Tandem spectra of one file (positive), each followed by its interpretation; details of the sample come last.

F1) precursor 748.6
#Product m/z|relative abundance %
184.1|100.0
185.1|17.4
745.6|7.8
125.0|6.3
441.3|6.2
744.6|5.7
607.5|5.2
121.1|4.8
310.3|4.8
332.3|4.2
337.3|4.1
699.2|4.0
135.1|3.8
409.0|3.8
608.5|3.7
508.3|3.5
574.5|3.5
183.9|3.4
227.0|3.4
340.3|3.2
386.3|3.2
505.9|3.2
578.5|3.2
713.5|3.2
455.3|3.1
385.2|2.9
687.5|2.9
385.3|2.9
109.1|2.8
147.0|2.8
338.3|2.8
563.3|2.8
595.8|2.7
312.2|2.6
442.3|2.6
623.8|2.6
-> C42H87NO7P+; most likely C42H86NO7P as [M+H]+. No structure assigned. Class: Glycerophospholipids. Confidence 0.82. Retention 9.1 min.

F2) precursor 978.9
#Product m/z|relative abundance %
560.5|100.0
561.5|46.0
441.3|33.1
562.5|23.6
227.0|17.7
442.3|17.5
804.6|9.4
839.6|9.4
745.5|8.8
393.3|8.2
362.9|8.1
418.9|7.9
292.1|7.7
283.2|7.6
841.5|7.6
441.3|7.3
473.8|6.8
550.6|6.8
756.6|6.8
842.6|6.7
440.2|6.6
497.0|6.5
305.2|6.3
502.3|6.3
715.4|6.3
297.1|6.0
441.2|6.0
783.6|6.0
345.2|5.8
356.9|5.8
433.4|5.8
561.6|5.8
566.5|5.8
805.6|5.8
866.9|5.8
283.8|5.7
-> Ion formula probably C63H112NO6+. Confidence 0.75. Retention 10.7 min.

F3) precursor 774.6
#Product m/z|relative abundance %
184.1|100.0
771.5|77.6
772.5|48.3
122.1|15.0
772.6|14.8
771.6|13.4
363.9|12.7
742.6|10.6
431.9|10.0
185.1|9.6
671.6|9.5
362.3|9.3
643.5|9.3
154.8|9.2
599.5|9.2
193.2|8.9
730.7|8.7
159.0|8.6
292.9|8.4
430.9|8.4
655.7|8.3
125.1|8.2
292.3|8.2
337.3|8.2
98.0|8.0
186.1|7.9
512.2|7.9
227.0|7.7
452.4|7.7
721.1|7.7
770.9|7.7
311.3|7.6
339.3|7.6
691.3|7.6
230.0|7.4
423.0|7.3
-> Probably PC O-36:1, C44H88NO7P, as [M+H]+. Retention 12.0 min.

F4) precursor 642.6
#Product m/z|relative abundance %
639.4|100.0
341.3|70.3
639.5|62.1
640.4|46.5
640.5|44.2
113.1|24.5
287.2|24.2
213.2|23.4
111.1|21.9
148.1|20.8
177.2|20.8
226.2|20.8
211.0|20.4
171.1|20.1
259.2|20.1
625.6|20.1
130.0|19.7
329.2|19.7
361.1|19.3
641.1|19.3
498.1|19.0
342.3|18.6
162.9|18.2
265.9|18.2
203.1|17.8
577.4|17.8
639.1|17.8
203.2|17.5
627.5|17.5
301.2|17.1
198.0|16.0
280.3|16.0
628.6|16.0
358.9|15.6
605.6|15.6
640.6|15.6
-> Ion formula probably C39H80NO5+. Retention 12.3 min.

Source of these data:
Species named by the depositors: Homo sapiens
Acquired on: maXis
Preparation in this study: Samples extracted with ethyl acetate or methanol; analysed by LC-MS/MS on a maXis qTOF instrument.
Study design: Tandem MS dataset of lung samples from cystic fibrosis patients, extracted with ethyl acetate or methanol. The design compares the two extraction solvents across samples.
This injection: clinical group: cystic fibrosis; extract: methanol
Data set: Lung cysticFibrosis tandemMS
Accession: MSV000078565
